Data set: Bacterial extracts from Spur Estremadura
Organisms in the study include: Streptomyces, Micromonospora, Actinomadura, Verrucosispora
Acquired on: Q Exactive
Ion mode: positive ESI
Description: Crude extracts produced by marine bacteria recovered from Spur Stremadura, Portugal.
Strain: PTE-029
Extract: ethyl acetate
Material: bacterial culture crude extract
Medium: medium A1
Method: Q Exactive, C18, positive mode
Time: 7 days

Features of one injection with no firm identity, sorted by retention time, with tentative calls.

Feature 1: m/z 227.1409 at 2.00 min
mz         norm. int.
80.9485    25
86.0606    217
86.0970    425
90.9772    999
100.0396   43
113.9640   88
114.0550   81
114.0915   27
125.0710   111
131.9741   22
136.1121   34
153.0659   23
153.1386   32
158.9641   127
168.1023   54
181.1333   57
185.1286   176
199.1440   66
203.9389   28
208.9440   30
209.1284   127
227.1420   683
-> Fragments with one fitting formula: 125.0710 C6H9N2O+, 114.0550 C5H8NO2+, 86.0970 C5H12N+, 86.0606 C4H8NO+. Commonly read as 86.0970 (leucine or isoleucine immonium), though other structures fit.

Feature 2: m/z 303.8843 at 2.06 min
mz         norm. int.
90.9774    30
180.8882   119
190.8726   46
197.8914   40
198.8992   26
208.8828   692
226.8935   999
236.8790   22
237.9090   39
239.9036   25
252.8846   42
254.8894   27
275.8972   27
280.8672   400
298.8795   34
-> Reads as inorganic or metal-containing ion. Estimated probability 0.80.

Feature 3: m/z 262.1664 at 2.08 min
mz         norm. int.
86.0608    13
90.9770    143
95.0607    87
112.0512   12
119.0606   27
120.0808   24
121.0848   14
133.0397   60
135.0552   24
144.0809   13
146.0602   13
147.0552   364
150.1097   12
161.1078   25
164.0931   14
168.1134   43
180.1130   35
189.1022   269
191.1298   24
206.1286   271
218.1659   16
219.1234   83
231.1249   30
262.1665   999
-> Tentative formulas, best first: C13H20N5O+ (90% of fragment height). Fragments with one fitting formula: 161.1078 C10H13N2+, 119.0606 C7H7N2+, 95.0607 C5H7N2+.

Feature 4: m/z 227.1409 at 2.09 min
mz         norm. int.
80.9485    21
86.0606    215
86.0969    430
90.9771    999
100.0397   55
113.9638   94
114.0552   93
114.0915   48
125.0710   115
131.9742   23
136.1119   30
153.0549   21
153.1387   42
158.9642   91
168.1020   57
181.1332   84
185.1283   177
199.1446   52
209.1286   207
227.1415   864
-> Fragments with one fitting formula: 114.0552 C5H8NO2+, 100.0397 C4H6NO2+, 86.0969 C5H12N+, 86.0606 C4H8NO+. Commonly read as 86.0969 (leucine or isoleucine immonium), though other structures fit.

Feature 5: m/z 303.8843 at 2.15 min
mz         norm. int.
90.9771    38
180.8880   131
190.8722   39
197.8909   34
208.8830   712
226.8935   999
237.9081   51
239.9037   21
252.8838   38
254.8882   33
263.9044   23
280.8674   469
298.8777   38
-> Reads as inorganic or metal-containing ion. Estimated probability 0.80.

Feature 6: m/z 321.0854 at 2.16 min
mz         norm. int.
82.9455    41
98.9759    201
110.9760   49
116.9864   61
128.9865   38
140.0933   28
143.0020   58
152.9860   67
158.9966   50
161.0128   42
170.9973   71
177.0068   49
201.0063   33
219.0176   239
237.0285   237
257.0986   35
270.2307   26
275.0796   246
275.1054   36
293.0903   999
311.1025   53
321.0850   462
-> Reads as metal adduct ion. Estimated probability 0.86.

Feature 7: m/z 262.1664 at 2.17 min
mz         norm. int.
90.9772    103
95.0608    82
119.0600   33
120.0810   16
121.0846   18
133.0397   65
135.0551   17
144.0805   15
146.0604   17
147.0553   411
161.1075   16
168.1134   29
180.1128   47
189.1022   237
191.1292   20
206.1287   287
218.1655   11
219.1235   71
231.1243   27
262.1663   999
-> Tentative formulas, best first: C13H20N5O+ (88% of fragment height). Fragments with one fitting formula: 119.0600 C7H7N2+, 95.0608 C5H7N2+.

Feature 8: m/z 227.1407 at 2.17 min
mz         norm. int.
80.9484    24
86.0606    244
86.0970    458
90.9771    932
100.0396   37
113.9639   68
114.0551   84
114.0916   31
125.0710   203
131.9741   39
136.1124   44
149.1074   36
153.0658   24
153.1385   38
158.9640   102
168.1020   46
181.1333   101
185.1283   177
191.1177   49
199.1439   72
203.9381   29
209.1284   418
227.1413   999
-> Fragments with one fitting formula: 125.0710 C6H9N2O+, 114.0551 C5H8NO2+, 86.0970 C5H12N+, 86.0606 C4H8NO+. Commonly read as 86.0970 (leucine or isoleucine immonium), though other structures fit.
